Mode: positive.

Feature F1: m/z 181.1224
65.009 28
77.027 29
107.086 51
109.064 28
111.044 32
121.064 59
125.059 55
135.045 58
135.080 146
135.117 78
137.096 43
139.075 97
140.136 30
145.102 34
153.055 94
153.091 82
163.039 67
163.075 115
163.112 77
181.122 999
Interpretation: C11H17O2+; most likely C11H16O2 as [M+H]+. No structure assigned. Observed at 0.4 min.

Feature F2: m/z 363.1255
89.059 20 C4H9O2+
124.999 9
133.085 16 C6H13O3+
169.025 10
171.063 6 C6H12NaO4+ (loss of C7H12O6)
173.042 10 C5H10NaO5+ (loss of C8H14O5)
187.057 65 C6H12NaO5+ (loss of C7H12O5)
201.073 6 C7H14NaO5+ (loss of C6H10O5)
203.052 16 C6H12NaO6+ (loss of C7H12O4)
217.068 16 C7H14NaO6+ (loss of C6H10O4)
231.082 19 C8H16NaO6+ (loss of C5H8O4)
259.115 9 C10H20NaO6+ (loss of C3H4O4)
301.125 8 C12H22NaO7+ (loss of CH2O3)
317.112 6
331.097 14
345.076 7
345.113 43 C13H22NaO9+ (loss of H2O)
345.145 10
345.179 5
363.125 999 C13H24NaO10+ (precursor)
Interpretation: Tentative composition C13H24NaO10+. Observed at 0.6 min.

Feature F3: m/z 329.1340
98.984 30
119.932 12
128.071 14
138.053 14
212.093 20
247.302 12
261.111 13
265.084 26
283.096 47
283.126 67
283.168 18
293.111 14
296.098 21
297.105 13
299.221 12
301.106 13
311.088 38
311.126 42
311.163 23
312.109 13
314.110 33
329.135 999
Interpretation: Losses from the precursor: 2 H2O to 293.111, CH2O2 to 283.126. Small ions: 128.071 C6H10NO2+. Observed at 0.9 min.

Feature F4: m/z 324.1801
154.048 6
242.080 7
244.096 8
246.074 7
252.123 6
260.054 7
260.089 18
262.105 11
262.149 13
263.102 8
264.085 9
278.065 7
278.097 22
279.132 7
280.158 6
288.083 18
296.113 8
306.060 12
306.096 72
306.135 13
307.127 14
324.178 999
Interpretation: Tentative composition C17H26NO5+. The call may need more than this one scan. Observed at 1.4 min.

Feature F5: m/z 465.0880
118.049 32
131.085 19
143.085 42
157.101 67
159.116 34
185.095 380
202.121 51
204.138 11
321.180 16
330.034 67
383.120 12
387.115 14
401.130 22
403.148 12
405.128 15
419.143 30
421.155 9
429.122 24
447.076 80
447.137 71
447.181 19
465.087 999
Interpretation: Ranked ion formulas (unconfirmed): C18H17N4O11+, score 0.43. Losses from the precursor: H2O to 447.076. Small ions: 159.116 C12H15+, 157.101 C12H13+, 143.085 C11H11+, 118.049 C4H8NO3+. Observed at 2.3 min.

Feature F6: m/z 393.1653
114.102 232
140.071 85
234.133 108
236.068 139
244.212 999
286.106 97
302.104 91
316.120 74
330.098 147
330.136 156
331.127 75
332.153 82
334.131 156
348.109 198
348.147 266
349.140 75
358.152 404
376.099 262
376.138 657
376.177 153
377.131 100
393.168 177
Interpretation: Losses from the precursor: NH3 to 376.138. Small ions: 114.102 C5H12N3+. Observed at 2.8 min.

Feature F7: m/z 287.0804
97.004 33
111.020 20
177.067 999 C7H14O3P+ (loss of C2H7O3P)
179.153 25
192.100 24
199.111 20
213.088 32
213.126 21
227.105 24
241.081 30
241.122 45
259.106 31
259.138 24
269.090 41
269.121 43
Interpretation: C9H21O6P2+; most likely C9H20O6P2 as [M+H]+. No structure assigned. Observed at 3.0 min.
Chance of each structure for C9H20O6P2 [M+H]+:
CCC1(COP(C)(=O)OC)COP(C)(=O)OC1 (0.41)
COP1(=O)OC(C)(P(=O)(OC)OC)CC1(C)C (0.11)
CCC1(COP(C)(=O)CO)COP(C)(=O)OC1 (0.06)
none of these (0.42)

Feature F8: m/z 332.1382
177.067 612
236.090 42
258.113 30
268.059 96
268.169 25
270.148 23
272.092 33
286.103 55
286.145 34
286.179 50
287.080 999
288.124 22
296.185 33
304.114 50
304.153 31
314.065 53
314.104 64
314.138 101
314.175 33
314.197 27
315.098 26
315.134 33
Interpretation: Losses from the precursor: C2H7N to 287.080. Observed at 3.2 min.

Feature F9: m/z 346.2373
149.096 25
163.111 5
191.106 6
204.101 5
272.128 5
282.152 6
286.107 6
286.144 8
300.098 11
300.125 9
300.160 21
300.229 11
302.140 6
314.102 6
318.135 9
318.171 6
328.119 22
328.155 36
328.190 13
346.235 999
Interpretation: C21H32NO3+; most likely C21H31NO3 as [M+H]+. No structure assigned. Observed at 4.6 min.

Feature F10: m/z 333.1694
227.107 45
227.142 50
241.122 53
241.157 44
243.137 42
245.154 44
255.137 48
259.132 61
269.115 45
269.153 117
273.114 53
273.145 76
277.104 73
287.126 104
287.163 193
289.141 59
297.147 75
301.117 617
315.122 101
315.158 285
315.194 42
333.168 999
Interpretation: C19H25O5+; most likely C19H24O5 as [M+H]+. No structure assigned. Observed at 5.6 min.

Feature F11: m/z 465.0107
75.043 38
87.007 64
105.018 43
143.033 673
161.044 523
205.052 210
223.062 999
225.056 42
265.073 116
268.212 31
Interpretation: Ranked ion formulas (unconfirmed): C11H17N2O14S2+, score 0.10. Small ions: 161.044 C6H9O5+, 143.033 C6H7O4+, 87.007 C3H3O3+. Observed at 5.7 min.

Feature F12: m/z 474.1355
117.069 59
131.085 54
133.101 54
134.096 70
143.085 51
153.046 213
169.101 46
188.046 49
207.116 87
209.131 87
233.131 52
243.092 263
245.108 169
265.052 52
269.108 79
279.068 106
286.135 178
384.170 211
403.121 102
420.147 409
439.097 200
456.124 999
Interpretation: Losses from the precursor: H2O to 456.124, H2O + NH3 to 439.097. Small ions: 143.085 C11H11+, 134.096 C9H12N+, 133.101 C10H13+, 131.085 C10H11+, 117.069 C9H9+. Observed at 5.7 min.

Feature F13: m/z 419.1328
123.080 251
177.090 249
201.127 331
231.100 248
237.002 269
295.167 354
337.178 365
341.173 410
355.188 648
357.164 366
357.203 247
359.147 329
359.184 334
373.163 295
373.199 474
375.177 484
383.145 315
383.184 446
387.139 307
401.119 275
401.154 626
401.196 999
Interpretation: Small ions: 123.080 C8H11O+. Observed at 6.2 min.

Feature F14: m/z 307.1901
151.075 376 C9H11O2+ (loss of C9H16O2)
185.135 137
189.127 163 C13H17O+ (loss of C5H10O3)
201.127 165 C14H17O+ (loss of C4H10O3)
205.121 169 C13H17O2+ (loss of C5H10O2)
207.137 263 C13H19O2+ (loss of C5H8O2)
215.143 157
229.122 216
231.137 459 C15H19O2+ (loss of C3H8O2)
233.115 157
243.137 217 C16H19O2+ (loss of C2H8O2)
247.131 280
249.147 579 C15H21O3+ (loss of C3H6O)
261.147 406 C16H21O3+ (loss of C2H6O)
261.184 134 C17H25O2+ (loss of CH2O2)
263.162 606
271.131 160
271.168 187 C18H23O2+ (loss of 2 H2O)
279.140 174
289.142 453
289.180 321 C18H25O3+ (loss of H2O)
307.186 999 C18H27O4+ (precursor)
Interpretation: The ion is C18H27O4+. Observed at 6.3 min.

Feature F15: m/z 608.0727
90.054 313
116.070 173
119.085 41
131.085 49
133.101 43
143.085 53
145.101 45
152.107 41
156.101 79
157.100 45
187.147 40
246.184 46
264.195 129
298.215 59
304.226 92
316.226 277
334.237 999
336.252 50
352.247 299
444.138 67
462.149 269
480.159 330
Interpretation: Small ions: 156.101 C8H14NO2+, 143.085 C11H11+, 116.070 C5H10NO2+, 90.054 C3H8NO2+. Observed at 6.8 min.

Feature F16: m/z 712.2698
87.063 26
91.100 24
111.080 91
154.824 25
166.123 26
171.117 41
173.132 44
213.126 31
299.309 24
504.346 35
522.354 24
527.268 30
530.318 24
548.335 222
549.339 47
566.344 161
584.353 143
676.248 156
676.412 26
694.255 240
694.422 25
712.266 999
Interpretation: Ranked ion formulas (unconfirmed): C32H52NNaO9PS2+, score 0.09. Losses from the precursor: 2 H2O to 676.248. Small ions: 173.132 C13H17+, 111.080 C7H11O+. Observed at 7.2 min.

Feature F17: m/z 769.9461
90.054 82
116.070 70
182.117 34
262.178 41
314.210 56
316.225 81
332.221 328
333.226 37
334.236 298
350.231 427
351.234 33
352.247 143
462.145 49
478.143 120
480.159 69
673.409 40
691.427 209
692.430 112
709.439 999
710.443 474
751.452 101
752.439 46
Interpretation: Small ions: 116.070 C5H10NO2+, 90.054 C3H8NO2+. Observed at 7.6 min.

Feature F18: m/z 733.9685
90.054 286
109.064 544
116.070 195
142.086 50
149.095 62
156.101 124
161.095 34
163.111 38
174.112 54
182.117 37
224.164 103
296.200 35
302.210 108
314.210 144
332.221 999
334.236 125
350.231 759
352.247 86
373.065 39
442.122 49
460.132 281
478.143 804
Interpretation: Small ions: 174.112 C8H16NO3+, 156.101 C8H14NO2+, 149.095 C10H13O+, 142.086 C7H12NO2+, 116.070 C5H10NO2+, 109.064 C7H9O+, 90.054 C3H8NO2+. Observed at 7.9 min.

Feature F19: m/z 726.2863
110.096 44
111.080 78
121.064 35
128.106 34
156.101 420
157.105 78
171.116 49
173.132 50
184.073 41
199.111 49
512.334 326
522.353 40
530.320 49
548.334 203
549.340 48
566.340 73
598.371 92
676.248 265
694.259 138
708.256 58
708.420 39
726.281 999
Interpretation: Losses from the precursor: CH4O to 694.259. Small ions: 173.132 C13H17+, 171.116 C13H15+, 156.101 C8H14NO2+, 128.106 C7H14NO+, 111.080 C7H11O+, 110.096 C7H12N+. Observed at 8.1 min.

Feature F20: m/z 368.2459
106.084 53
168.032 48 C4H10NO4S+
186.042 322 C4H12NO5S+ (loss of C13H26)
288.288 999 C17H38NO2+ (loss of SO3)
368.247 753 C17H38NO5S+ (precursor)
Interpretation: C17H38NO5S+; most likely C17H37NO5S as [M+H]+. No structure assigned. Likely class: Organic sulfuric acids and derivatives. Observed at 8.3 min.

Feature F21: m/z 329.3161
268.262 999 C17H34NO+ (loss of C2H7NO)
311.163 34
311.200 23
329.314 66 C19H41N2O2+ (precursor)
Interpretation: [M+H]+ of C19H40N2O2; a weak lead is N,N-dimethyl-3-(tetradecanoylamino)propan-1-amine oxide, CCCCCCCCCCCCCC(=O)NCCC[N+](C)(C)[O-] or something close to it. Observed at 8.4 min.
Chance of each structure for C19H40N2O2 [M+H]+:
N,N-dimethyl-3-(tetradecanoylamino)propan-1-amine oxide, CCCCCCCCCCCCCC(=O)NCCC[N+](C)(C)[O-] (0.65)
none of these (0.35)

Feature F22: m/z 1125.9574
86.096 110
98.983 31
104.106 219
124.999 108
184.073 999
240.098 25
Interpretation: Small ions: 104.106 C5H14NO+, 86.096 C5H12N+. Often a marker: 104.106 (choline); isomers are possible. Observed at 8.5 min.

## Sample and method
Source given for the study: environmental samples
MS platform: LTQ Orbitrap Elite
Extract: PPL solid-phase extraction
Material: seawater or river water
Latitude and longitude as deposited: 32.87 N, 117.26 W
Method: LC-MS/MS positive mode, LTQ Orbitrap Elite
Setting: pier ocean water
Title: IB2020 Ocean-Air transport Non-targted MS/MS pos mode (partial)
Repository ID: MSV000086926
